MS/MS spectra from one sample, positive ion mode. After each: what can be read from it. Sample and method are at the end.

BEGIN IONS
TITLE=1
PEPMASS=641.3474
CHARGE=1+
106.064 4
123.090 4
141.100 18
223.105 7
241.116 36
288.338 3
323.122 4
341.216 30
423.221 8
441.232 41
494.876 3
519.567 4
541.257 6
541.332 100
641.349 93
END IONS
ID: Tentatively Desferrioxamine G1, NCCCCCN(O)C(=O)CCC(O)=NCCCCCN(O)C(=O)CCC(O)=NCCCCCN(O)C(=O)CCC(=O)O or a related isomer (C27H50N6O10, [M+Na]+). Likely class: Fatty Acyls. (p = 0.62). Elutes at 4.4 min.
Possible structures for C27H50N6O10 [M+Na]+ (probability): Desferrioxamine G1, NCCCCCN(O)C(=O)CCC(O)=NCCCCCN(O)C(=O)CCC(O)=NCCCCCN(O)C(=O)CCC(=O)O 0.39 | not listed 0.61
Peak assignments: 106.064 C5H9NNa+ | 123.090 C5H12N2Na+ | 141.100 C5H14N2NaO+ | 241.116 C9H18N2NaO4+ | 541.257 C21H38N6NaO9+ (loss of C6H12O) | 541.332 C23H46N6NaO7+ (loss of C4H4O3) | 641.349 precursor

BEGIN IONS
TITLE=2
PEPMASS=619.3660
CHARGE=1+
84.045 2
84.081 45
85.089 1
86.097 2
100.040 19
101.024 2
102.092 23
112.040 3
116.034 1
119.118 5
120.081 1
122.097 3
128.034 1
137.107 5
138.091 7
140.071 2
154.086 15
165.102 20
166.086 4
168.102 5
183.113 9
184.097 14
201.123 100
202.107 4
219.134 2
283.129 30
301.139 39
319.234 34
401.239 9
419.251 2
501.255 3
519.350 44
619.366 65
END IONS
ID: [M+H]+ of C27H50N6O10; best candidate, uncertain: Desferrioxamine G1, NCCCCCN(O)C(=O)CCC(O)=NCCCCCN(O)C(=O)CCC(O)=NCCCCCN(O)C(=O)CCC(=O)O. Likely class: Fatty Acyls. (p = 0.60). Elutes at 4.4 min.
Possible structures for C27H50N6O10 [M+H]+ (probability): Desferrioxamine G1, NCCCCCN(O)C(=O)CCC(O)=NCCCCCN(O)C(=O)CCC(O)=NCCCCCN(O)C(=O)CCC(=O)O 0.60 | not listed 0.40
Peak assignments: 84.081 C5H10N+ | 100.040 C4H6NO2+ | 102.092 C5H12NO+ | 119.118 C5H15N2O+ | 137.107 C8H13N2+ | 138.091 C8H12NO+ | 154.086 C8H12NO2+ | 165.102 C9H13N2O+ | 168.102 C9H14NO2+ | 183.113 C9H15N2O2+ | 184.097 C9H14NO3+ | 201.123 C9H17N2O3+ | 283.129 C13H19N2O5+ | 301.139 C13H21N2O6+ | 319.234 C14H31N4O4+ | 519.350 C23H47N6O7+ (loss of C4H4O3) | 619.366 precursor

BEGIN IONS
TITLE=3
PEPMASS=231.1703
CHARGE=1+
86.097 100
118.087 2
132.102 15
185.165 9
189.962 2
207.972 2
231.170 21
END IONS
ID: Tentatively H-Ile-Val-OH, CCC(C)C(N)C(=O)NC(C(=O)O)C(C)C or a related isomer (C11H22N2O3, [M+H]+). Likely class: Carboxylic acids and derivatives. (p = 0.56). Elutes at 4.5 min.
Possible structures for C11H22N2O3 [M+H]+ (probability): H-Ile-Val-OH, CCC(C)C(N)C(=O)NC(C(=O)O)C(C)C 0.42 | Leucylvaline, CC(C)CC(N)C(=O)NC(C(=O)O)C(C)C 0.06 | not listed 0.52
Peak assignments: 86.097 C5H12N+ (loss of C6H11NO3) | 132.102 C6H14NO2+ (loss of C5H9NO) | 185.165 C10H21N2O+ (loss of CH2O2) | 231.170 precursor

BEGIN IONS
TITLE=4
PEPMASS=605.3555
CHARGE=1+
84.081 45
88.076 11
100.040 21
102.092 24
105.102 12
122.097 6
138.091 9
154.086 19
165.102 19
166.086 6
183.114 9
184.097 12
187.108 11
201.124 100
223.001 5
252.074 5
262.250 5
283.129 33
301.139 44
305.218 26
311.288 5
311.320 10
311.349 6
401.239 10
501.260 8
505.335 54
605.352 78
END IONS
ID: Small ions: 154.086 C8H12NO2+, 122.097 C8H12N+, 105.102 C4H13N2O+, 102.092 C5H12NO+, 100.040 C4H6NO2+, 88.076 C4H10NO+, 84.081 C5H10N+. Formula: undetermined. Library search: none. Elutes at 4.5 min.

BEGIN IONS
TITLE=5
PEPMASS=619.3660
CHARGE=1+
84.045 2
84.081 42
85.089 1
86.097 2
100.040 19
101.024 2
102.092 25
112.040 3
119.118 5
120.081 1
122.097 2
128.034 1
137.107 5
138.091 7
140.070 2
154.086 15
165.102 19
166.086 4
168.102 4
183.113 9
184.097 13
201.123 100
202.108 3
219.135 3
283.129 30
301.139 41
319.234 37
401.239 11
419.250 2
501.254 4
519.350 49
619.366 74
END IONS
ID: [M+H]+ of C27H50N6O10; best candidate, uncertain: Desferrioxamine G1, NCCCCCN(O)C(=O)CCC(O)=NCCCCCN(O)C(=O)CCC(O)=NCCCCCN(O)C(=O)CCC(=O)O. Likely class: Fatty Acyls. (p = 0.60). Elutes at 4.5 min.
Possible structures for C27H50N6O10 [M+H]+ (probability): Desferrioxamine G1, NCCCCCN(O)C(=O)CCC(O)=NCCCCCN(O)C(=O)CCC(O)=NCCCCCN(O)C(=O)CCC(=O)O 0.60 | not listed 0.40
Peak assignments: 84.081 C5H10N+ | 100.040 C4H6NO2+ | 102.092 C5H12NO+ | 119.118 C5H15N2O+ | 137.107 C8H13N2+ | 138.091 C8H12NO+ | 154.086 C8H12NO2+ | 165.102 C9H13N2O+ | 168.102 C9H14NO2+ | 183.113 C9H15N2O2+ | 184.097 C9H14NO3+ | 201.123 C9H17N2O3+ | 283.129 C13H19N2O5+ | 301.139 C13H21N2O6+ | 319.234 C14H31N4O4+ | 519.350 C23H47N6O7+ (loss of C4H4O3) | 619.366 precursor

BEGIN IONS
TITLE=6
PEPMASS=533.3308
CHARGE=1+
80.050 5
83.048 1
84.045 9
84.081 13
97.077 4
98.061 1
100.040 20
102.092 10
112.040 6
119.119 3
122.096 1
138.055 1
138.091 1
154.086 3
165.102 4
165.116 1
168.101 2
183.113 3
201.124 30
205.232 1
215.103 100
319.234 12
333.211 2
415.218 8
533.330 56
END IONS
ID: C23H45N6O8+; most likely C23H44N6O8 as [M+H]+. No structure assigned. Likely class: Fatty Acyls. (p = 0.99). Elutes at 4.6 min.
Possible structures for C23H44N6O8 [M+H]+ (probability): NCCCCCN(O)C(=O)CCC(=O)NCCCCCN(O)C(=O)CCC(=O)NCCCCC[N+](=O)[O-] 0.30 | NCCCCCN(O)C(=O)CCC(O)=NCCCCCN(O)C(=O)CCC(O)=NCCCCN(O)C=O (in silico) 0.04 | not listed 0.66
Peak assignments: 80.050 C5H6N+ | 84.045 C4H6NO+ | 84.081 C5H10N+ | 100.040 C4H6NO2+ | 102.092 C5H12NO+ | 112.040 C5H6NO2+ | 201.124 C9H17N2O3+ | 215.103 C9H15N2O4+ | 319.234 C14H31N4O4+ | 415.218 C18H31N4O7+ (loss of C5H14N2O) | 533.330 precursor

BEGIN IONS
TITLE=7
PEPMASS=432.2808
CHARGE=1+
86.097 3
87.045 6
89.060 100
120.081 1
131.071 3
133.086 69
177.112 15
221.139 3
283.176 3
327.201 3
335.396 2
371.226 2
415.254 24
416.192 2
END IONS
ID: Likely Nonaethylene glycol, OCCOCCOCCOCCOCCOCCOCCOCCOCCO (C18H38O10, [M+NH4]+). Likely class: Organooxygen compounds. (p = 0.77). Elutes at 4.6 min.
Possible structures for C18H38O10 [M+NH4]+ (probability): Nonaethylene glycol, OCCOCCOCCOCCOCCOCCOCCOCCOCCO 0.77 | not listed 0.23
Peak assignments: 87.045 C4H7O2+ | 89.060 C4H9O2+ (*CCOCCO) | 133.086 C6H13O3+ (*CCOCCOCCO) | 177.112 C8H17O4+ (*CCOCCOCCOCCO) | 415.254 C18H39O10+ (loss of NH3)

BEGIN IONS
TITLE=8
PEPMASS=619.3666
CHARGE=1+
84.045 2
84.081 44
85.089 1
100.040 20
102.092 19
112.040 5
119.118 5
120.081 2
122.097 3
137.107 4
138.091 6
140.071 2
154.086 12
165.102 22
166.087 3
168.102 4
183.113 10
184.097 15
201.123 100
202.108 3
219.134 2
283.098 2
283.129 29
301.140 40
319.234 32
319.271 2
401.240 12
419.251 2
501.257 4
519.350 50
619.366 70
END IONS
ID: [M+H]+ of C27H50N6O10; best candidate, uncertain: Desferrioxamine G1, NCCCCCN(O)C(=O)CCC(O)=NCCCCCN(O)C(=O)CCC(O)=NCCCCCN(O)C(=O)CCC(=O)O. Likely class: Fatty Acyls. (p = 0.60). Elutes at 4.6 min.
Possible structures for C27H50N6O10 [M+H]+ (probability): Desferrioxamine G1, NCCCCCN(O)C(=O)CCC(O)=NCCCCCN(O)C(=O)CCC(O)=NCCCCCN(O)C(=O)CCC(=O)O 0.60 | not listed 0.40
Peak assignments: 84.081 C5H10N+ | 100.040 C4H6NO2+ | 102.092 C5H12NO+ | 112.040 C5H6NO2+ | 119.118 C5H15N2O+ | 137.107 C8H13N2+ | 138.091 C8H12NO+ | 154.086 C8H12NO2+ | 165.102 C9H13N2O+ | 168.102 C9H14NO2+ | 183.113 C9H15N2O2+ | 184.097 C9H14NO3+ | 201.123 C9H17N2O3+ | 283.129 C13H19N2O5+ | 301.140 C13H21N2O6+ | 319.234 C14H31N4O4+ | 519.350 C23H47N6O7+ (loss of C4H4O3) | 619.366 precursor

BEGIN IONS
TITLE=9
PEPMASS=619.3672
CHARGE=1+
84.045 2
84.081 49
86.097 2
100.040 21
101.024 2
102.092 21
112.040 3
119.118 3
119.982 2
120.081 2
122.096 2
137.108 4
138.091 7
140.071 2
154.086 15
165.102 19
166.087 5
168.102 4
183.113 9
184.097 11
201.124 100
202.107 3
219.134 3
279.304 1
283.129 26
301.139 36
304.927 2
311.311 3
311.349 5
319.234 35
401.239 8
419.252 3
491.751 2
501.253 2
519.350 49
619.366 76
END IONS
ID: [M+H]+ of C27H50N6O10; best candidate, uncertain: Desferrioxamine G1, NCCCCCN(O)C(=O)CCC(O)=NCCCCCN(O)C(=O)CCC(O)=NCCCCCN(O)C(=O)CCC(=O)O. Likely class: Fatty Acyls. (p = 0.60). Elutes at 4.7 min.
Possible structures for C27H50N6O10 [M+H]+ (probability): Desferrioxamine G1, NCCCCCN(O)C(=O)CCC(O)=NCCCCCN(O)C(=O)CCC(O)=NCCCCCN(O)C(=O)CCC(=O)O 0.60 | not listed 0.40
Peak assignments: 84.081 C5H10N+ | 100.040 C4H6NO2+ | 102.092 C5H12NO+ | 137.108 C8H13N2+ | 138.091 C8H12NO+ | 154.086 C8H12NO2+ | 165.102 C9H13N2O+ | 166.087 C9H12NO2+ | 168.102 C9H14NO2+ | 183.113 C9H15N2O2+ | 184.097 C9H14NO3+ | 201.124 C9H17N2O3+ | 283.129 C13H19N2O5+ | 301.139 C13H21N2O6+ | 319.234 C14H31N4O4+ | 519.350 C23H47N6O7+ (loss of C4H4O3) | 619.366 precursor

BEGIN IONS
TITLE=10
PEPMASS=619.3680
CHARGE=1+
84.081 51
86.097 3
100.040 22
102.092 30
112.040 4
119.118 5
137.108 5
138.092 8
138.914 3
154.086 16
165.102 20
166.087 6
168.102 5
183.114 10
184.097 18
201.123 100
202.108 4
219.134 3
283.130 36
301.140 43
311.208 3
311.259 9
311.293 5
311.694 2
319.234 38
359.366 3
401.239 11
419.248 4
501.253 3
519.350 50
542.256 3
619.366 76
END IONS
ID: [M+H]+ of C27H50N6O10; best candidate, uncertain: Desferrioxamine G1, NCCCCCN(O)C(=O)CCC(O)=NCCCCCN(O)C(=O)CCC(O)=NCCCCCN(O)C(=O)CCC(=O)O. (p = 0.60). Elutes at 4.8 min.
Possible structures for C27H50N6O10 [M+H]+ (probability): Desferrioxamine G1, NCCCCCN(O)C(=O)CCC(O)=NCCCCCN(O)C(=O)CCC(O)=NCCCCCN(O)C(=O)CCC(=O)O 0.60 | not listed 0.40
Peak assignments: 84.081 C5H10N+ | 100.040 C4H6NO2+ | 102.092 C5H12NO+ | 119.118 C5H15N2O+ | 137.108 C8H13N2+ | 138.092 C8H12NO+ | 154.086 C8H12NO2+ | 165.102 C9H13N2O+ | 166.087 C9H12NO2+ | 168.102 C9H14NO2+ | 183.114 C9H15N2O2+ | 184.097 C9H14NO3+ | 201.123 C9H17N2O3+ | 301.140 C13H21N2O6+ | 311.259 C19H35O3+ | 319.234 C14H31N4O4+ | 419.248 C13H35N6O9+ | 519.350 C23H47N6O7+ (loss of C4H4O3) | 619.366 precursor

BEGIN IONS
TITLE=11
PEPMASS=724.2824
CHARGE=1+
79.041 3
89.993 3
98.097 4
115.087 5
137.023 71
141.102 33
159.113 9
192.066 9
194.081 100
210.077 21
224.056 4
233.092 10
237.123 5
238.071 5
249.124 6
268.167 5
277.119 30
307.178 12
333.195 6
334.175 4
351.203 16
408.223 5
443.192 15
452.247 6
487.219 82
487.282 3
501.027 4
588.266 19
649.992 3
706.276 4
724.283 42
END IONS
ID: Ion formula probably C35H42N5O12+. (p = 0.59). Elutes at 6.7 min.
Peak assignments: 98.097 C6H12N+ | 115.087 C5H11N2O+ | 137.023 C7H5O3+ | 141.102 C7H13N2O+ | 159.113 C7H15N2O2+ | 192.066 C10H10NO3+ | 194.081 C10H12NO3+ | 233.092 C12H13N2O3+ | 237.123 C12H17N2O3+ | 238.071 C11H12NO5+ | 249.124 C13H17N2O3+ | 268.167 C13H22N3O3+ | 277.119 C14H17N2O4+ | 588.266 C28H38N5O9+ (loss of C7H4O3) | 724.283 precursor

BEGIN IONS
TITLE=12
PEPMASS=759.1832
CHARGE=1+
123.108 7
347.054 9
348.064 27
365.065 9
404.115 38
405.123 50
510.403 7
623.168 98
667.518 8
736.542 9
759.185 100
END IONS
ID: Tentative formulas, best first: C28H39O24+ 0.79. Top candidate: [M+H]+ of C28H38O24. If C28H39O24+: fragments: 623.168 C21H35O21+, 405.123 C13H25O14+, 365.065 C20H13O7+, 347.054 C20H11O6+. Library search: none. Elutes at 6.8 min.

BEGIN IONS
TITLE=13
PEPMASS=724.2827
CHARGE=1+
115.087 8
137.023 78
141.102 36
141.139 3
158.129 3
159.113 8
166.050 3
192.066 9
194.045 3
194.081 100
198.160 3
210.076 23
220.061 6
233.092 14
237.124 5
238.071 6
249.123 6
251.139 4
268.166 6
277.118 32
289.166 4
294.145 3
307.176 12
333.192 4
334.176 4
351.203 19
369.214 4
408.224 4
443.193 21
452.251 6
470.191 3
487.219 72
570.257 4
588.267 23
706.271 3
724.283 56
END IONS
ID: Ion formula probably C35H42N5O12+. (p = 0.59). Elutes at 6.8 min.
Peak assignments: 115.087 C5H11N2O+ | 137.023 C7H5O3+ | 141.102 C7H13N2O+ | 159.113 C7H15N2O2+ | 192.066 C10H10NO3+ | 194.081 C10H12NO3+ | 210.076 C10H12NO4+ | 220.061 C11H10NO4+ | 233.092 C12H13N2O3+ | 237.124 C12H17N2O3+ | 238.071 C11H12NO5+ | 249.123 C13H17N2O3+ | 251.139 C13H19N2O3+ | 268.166 C13H22N3O3+ | 277.118 C14H17N2O4+ | 588.267 C28H38N5O9+ (loss of C7H4O3) | 724.283 precursor

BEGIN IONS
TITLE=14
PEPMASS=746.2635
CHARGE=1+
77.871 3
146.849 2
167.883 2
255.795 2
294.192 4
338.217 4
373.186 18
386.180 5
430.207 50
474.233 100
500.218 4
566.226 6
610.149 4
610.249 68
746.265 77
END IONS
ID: Tentative formulas, best first: C29H49NO19P+ 0.24; C34H45NNaO16+ 0.17. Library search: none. Elutes at 6.9 min.

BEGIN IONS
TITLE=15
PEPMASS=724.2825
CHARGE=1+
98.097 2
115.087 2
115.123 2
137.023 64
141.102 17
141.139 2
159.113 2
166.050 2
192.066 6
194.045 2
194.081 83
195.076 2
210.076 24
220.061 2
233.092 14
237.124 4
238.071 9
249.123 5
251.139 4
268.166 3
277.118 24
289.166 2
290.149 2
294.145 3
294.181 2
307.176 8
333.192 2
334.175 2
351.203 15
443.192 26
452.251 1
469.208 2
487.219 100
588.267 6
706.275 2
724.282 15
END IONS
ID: Ion formula probably C35H42N5O12+. (p = 0.59). Elutes at 7.0 min.
Peak assignments: 137.023 C7H5O3+ | 141.102 C7H13N2O+ | 192.066 C10H10NO3+ | 194.081 C10H12NO3+ | 210.076 C10H12NO4+ | 233.092 C12H13N2O3+ | 238.071 C11H12NO5+ | 249.123 C13H17N2O3+ | 251.139 C13H19N2O3+ | 277.118 C14H17N2O4+ | 588.267 C28H38N5O9+ (loss of C7H4O3) | 724.282 precursor

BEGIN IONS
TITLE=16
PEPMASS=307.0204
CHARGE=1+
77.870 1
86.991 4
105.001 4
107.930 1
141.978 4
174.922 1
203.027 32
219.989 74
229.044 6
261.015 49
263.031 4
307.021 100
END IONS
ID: [M+H]+ of C13H10N2O3S2; best candidate, uncertain: O=C(O)C1CSC(c2csc(-c3ccccc3O)n2)=N1. Likely class: Carboxylic acids and derivatives. (p = 0.55). Elutes at 7.1 min.
Possible structures for C13H10N2O3S2 [M+H]+ (probability): O=C(O)C1CSC(c2csc(-c3ccccc3O)n2)=N1 0.55 | C=COc1ccc2nc(C3=NC(C(=O)O)CS3)sc2c1 0.06 | O=C(O)C1CSC(C=Cc2nc3ccc(O)cc3s2)=N1 0.03 | not listed 0.36
Peak assignments: 86.991 C3H3OS+ | 105.001 C3H5O2S+ | 141.978 C5H4NS2+ (loss of C8H7NO3) | 203.027 C10H7N2OS+ (loss of C3H4O2S) | 219.989 C10H6NOS2+ (loss of C3H5NO2) | 229.044 C12H9N2OS+ (loss of CH2O2S) | 261.015 C12H9N2OS2+ (loss of CH2O2) | 263.031 C12H11N2OS2+ (loss of CO2) | 307.021 precursor

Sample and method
MS platform: Q Exactive
Run type: standard
Material: siderophore standard mixture
Dose: 1 uM iron
Project: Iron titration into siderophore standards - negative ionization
Tags: siderophore, negative ionization mode, iron-binding, metal-binding
Repository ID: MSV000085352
